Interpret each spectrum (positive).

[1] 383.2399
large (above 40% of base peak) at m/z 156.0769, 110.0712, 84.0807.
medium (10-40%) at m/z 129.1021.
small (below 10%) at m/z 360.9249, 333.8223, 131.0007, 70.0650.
Tentatively CC(C)C(NC(=O)C(N)CCCCN)C(=O)NC(Cc1cnc[nH]1)C(=O)O or a related isomer (C17H30N6O4, [M+H]+). tR 928 s. Energy setting: 50.
Ranked candidates for C17H30N6O4 [M+H]+: CC(C)C(NC(=O)C(N)CCCCN)C(=O)NC(Cc1cnc[nH]1)C(=O)O (0.61) | other (0.39)
Annotated peaks: 70.0650 = C4H8N+ | 84.0807 = C5H10N+ | 110.0712 = C5H8N3+ | 129.1021 = C6H13N2O+ | 156.0769 = C6H10N3O2+

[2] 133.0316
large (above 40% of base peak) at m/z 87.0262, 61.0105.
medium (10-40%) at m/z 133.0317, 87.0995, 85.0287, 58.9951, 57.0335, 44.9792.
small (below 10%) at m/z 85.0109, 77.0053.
Ion C5H9O2S+, likely [M+H]+ of C5H8O2S; structure open. The spectrum may be mixed. tR 929 s. Energy setting: 50.
Ranked candidates for C5H8O2S [M+H]+: 3-methylsulfanyloxolan-2-one, CSC1CCOC1=O (0.19) | other (0.81)
Annotated peaks: 44.9792 = CHS+ (C4H8O2 lost) | 57.0335 = C3H5O+ (C2H4OS lost) | 58.9951 = C2H3S+ (C3H6O2 lost) | 61.0105 = C2H5S+ (C3H4O2 lost) | 77.0053 = C2H5OS+ (C3H4O lost) | 85.0109 = C4H5S+ (CH4O2 lost) | 85.0287 = C4H5O2+ (CH4S lost) | 87.0262 = C4H7S+ (CH2O2 lost) | 133.0317 = C5H9O2S+ precursor

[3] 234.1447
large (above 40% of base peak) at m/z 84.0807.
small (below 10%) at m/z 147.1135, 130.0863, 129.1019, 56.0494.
[M+H]+ of C9H19N3O4; probably Seryl-lysine, NCCCCC(NC(=O)C(N)CO)C(=O)O or a near isomer. Likely class: Carboxylic acids and derivatives. tR 929 s. Energy setting: 50.
Ranked candidates for C9H19N3O4 [M+H]+: Seryl-lysine, NCCCCC(NC(=O)C(N)CO)C(=O)O (0.76) | other (0.24)
Annotated peaks: 84.0807 = C5H10N+ (C4H10N2O4 lost) | 129.1019 = C6H13N2O+ (C3H7NO3 lost)

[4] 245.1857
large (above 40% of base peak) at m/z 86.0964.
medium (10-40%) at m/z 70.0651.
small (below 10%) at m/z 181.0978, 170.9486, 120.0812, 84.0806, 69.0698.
Tentatively H-Leu-Ile-OH, CCC(C)C(NC(=O)C(N)CC(C)C)C(=O)O or a related isomer (C12H24N2O3, [M+H]+). tR 928 s. Energy setting: 50.
Annotated peaks: 69.0698 = C5H9+ (C7H16N2O3 lost) | 70.0651 = C4H8N+ (C8H17NO3 lost) | 84.0806 = C5H10N+ (C7H15NO3 lost) | 86.0964 = C5H12N+ (C7H13NO3 lost) | 120.0812 = C8H10N+ (C4H15NO3 lost)

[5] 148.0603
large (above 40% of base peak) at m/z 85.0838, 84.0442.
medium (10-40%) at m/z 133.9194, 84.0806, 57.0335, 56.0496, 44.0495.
The ion is C5H10NO4+. May be an in-source fragment. The spectrum may be mixed. tR 928 s. Energy setting: 50.
Annotated peaks: 44.0495 = C2H6N+ (C3H4O4 lost) | 56.0496 = C3H6N+ (C2H4O4 lost) | 57.0335 = C3H5O+ (C2H5NO3 lost) | 84.0442 = C4H6NO+ (CH2O2 + H2O lost)

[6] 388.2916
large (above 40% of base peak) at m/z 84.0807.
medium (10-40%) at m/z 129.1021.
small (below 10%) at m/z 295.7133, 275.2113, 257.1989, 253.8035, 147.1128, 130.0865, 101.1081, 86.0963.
Ion C18H38N5O4+, likely [M+H]+ of C18H37N5O4; structure open. tR 929 s. Energy setting: 50.
Ranked candidates for C18H37N5O4 [M+H]+: lysylleucyllysine, CC(C)CC(NC(=O)C(N)CCCCN)C(=O)NC(CCCCN)C(=O)O (0.13) | leucyllysyllysine, CC(C)CC(N)C(=O)NC(CCCCN)C(=O)NC(CCCCN)C(=O)O (0.04) | lysylisoleucyllysine, CCC(C)C(NC(=O)C(N)CCCCN)C(=O)NC(CCCCN)C(=O)O (0.04) | other (0.79)
Annotated peaks: 84.0807 = C5H10N+ | 86.0963 = C5H12N+ | 129.1021 = C6H13N2O+ | 130.0865 = C6H12NO2+ | 147.1128 = C6H15N2O2+

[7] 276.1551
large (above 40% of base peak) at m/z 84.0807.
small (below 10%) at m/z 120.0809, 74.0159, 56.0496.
Ion C11H22N3O5+, likely [M+H]+ of C11H21N3O5; structure open. A better scan would help confirm this. tR 929 s. Energy setting: 50.
Ranked candidates for C11H21N3O5 [M+H]+: lysylglutamic acid, NCCCCC(N)C(=O)NC(CCC(=O)O)C(=O)O (0.48) | gamma-Glutamyllysine, NCCCCC(NC(=O)CCC(N)C(=O)O)C(=O)O (0.03) | other (0.49)
Annotated peaks: 56.0496 = C3H6N+ | 84.0807 = C5H10N+ (C6H12N2O5 lost)

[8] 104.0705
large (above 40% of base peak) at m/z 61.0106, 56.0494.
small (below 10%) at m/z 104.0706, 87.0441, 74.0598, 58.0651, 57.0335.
Ion C4H10NO2+, likely [M+H]+ of C4H9NO2; structure open. tR 929 s. Energy setting: 50.
Ranked candidates for C4H9NO2 [M+H]+: (3-aminooxetan-3-yl)methanol, NC1(CO)COC1 (0.11) | other (0.89)
Annotated peaks: 56.0494 = C3H6N+ (CH4O2 lost) | 57.0335 = C3H5O+ (CH5NO lost) | 58.0651 = C3H8N+ (CH2O2 lost) | 74.0598 = C3H8NO+ (CH2O lost) | 87.0441 = C4H7O2+ (NH3 lost) | 104.0706 = C4H10NO2+ precursor

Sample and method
Species: Escherichia coli
Instrument: Thermo Orbitrap Exploris 240
Time: 4 h
Material: culture supernatant
Dose: 4x MIC
Strain: clinical isolate
Data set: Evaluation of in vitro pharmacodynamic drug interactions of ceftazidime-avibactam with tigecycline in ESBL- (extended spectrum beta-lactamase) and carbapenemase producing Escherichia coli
